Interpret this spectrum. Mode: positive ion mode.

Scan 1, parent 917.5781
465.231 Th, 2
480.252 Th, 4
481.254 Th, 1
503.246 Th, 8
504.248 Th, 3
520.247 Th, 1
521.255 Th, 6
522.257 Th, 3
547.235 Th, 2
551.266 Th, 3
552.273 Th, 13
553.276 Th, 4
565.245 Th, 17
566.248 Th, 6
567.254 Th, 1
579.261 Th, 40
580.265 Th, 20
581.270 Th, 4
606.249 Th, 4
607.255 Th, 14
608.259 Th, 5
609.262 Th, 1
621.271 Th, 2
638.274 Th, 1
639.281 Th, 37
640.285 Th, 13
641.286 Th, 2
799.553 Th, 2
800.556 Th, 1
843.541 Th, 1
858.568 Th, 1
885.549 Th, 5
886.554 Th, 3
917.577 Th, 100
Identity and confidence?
Ion C56H77N4O7+, likely [M+H]+ of C56H76N4O7; structure open. Class: Tetrapyrroles and derivatives. This scan alone may not settle the call. Elutes at 20.5 min.
Possible structures for C56H76N4O7 [M+H]+ (probability): C=Cc1c(C)c2cc3nc(c4c5nc(cc6[nH]c(cc1[nH]2)c(C)c6CC)C(C)=C5C(=O)OC4(OC)C(=O)OC)C(CCC(=O)OCC=C(C)CCCC(C)CCCC(C)CCCC(C)C)C3C (0.29) | C=Cc1c2[nH]c(c1C)C=C1N=C(C(=C(O)C(=O)OC)C3=NC(=CC4=NC(=C2)C(C)=C4CC)C(C)=C3C(=O)OC)C(CCC(=O)OCC=C(C)CCCC(C)CCCC(C)CCCC(C)C)C1C (0.20) | none of these (0.51)
Annotated peaks: 503.246 C32H31N4O2+ | 547.235 C33H31N4O4+ | 551.266 C33H35N4O4+ | 552.273 C30H38N3O7+ | 565.245 C33H33N4O5+ | 579.261 C34H35N4O5+ | 606.249 C37H36NO7+ | 607.255 C35H35N4O6+ | 639.281 C36H39N4O7+ | 917.577 C56H77N4O7+ precursor

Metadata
Species: Orbicella faveolata
Mass spectrometer: impact II
Preparation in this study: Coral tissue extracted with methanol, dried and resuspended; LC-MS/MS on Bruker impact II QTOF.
Material: coral tissue extract
Treatment: amoxicillin and epoxy
Time: Winter
Setting: ECA
Health: SCTLD present
Study: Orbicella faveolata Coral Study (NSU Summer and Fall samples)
